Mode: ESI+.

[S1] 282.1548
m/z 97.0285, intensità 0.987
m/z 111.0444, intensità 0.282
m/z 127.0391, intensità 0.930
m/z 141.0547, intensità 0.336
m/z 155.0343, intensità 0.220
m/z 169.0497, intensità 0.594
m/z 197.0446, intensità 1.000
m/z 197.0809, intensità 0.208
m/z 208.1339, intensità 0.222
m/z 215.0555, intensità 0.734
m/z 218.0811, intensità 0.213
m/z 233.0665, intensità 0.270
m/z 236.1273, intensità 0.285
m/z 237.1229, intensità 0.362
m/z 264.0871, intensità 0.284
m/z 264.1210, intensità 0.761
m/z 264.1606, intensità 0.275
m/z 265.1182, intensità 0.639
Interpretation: Tentative composition C11H24NO7+. A better scan would help confirm this. Retention time: 102 s.
Annotated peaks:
  197.0809: C10H13O4+ loss of CH11NO3
  169.0497: C8H9O4+
  155.0343: C7H7O4+
  141.0547: C7H9O3+
  127.0391: C6H7O3+
  111.0444: C6H7O2+
  97.0285: C5H5O2+

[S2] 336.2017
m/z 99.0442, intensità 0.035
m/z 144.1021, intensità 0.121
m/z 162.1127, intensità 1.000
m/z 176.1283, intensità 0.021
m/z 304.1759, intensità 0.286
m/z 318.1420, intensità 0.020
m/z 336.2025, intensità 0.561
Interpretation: Ion C15H30NO7+, likely [M+H]+ of C15H29NO7; structure open. Retention time: 105 s.
Annotated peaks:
  336.2025: C15H30NO7+ precursor
  304.1759: C14H26NO6+ loss of CH4O
  162.1127: C7H16NO3+
  144.1021: C7H14NO2+

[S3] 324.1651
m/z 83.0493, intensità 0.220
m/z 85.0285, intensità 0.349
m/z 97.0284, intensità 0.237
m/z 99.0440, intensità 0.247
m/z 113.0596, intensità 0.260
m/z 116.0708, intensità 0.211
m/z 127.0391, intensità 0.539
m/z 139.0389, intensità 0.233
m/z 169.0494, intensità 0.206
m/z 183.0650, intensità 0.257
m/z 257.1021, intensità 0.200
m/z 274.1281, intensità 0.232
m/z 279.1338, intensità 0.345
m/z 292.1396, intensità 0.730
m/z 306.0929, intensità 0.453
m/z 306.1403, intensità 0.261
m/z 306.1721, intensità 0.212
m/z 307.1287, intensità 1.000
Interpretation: Tentative composition C13H26NO8+. This ion alone may not settle the call. Retention time: 106 s.
Annotated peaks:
  292.1396: C12H22NO7+ loss of CH4O
  274.1281: C12H20NO6+ loss of CH6O2
  257.1021: C12H17O6+ loss of CH9NO2
  169.0494: C8H9O4+
  139.0389: C7H7O3+
  127.0391: C6H7O3+
  116.0708: C5H10NO2+
  113.0596: C6H9O2+
  99.0440: C5H7O2+
  97.0284: C5H5O2+
  85.0285: C4H5O2+
  83.0493: C5H7O+

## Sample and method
Source given for the study: Ocean Environmental Samples
Mass spectrometer: Q Exactive
Study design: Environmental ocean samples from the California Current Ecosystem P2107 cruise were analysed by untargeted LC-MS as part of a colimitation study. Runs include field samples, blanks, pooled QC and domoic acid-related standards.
Sample metadata: method: Q Exactive
Data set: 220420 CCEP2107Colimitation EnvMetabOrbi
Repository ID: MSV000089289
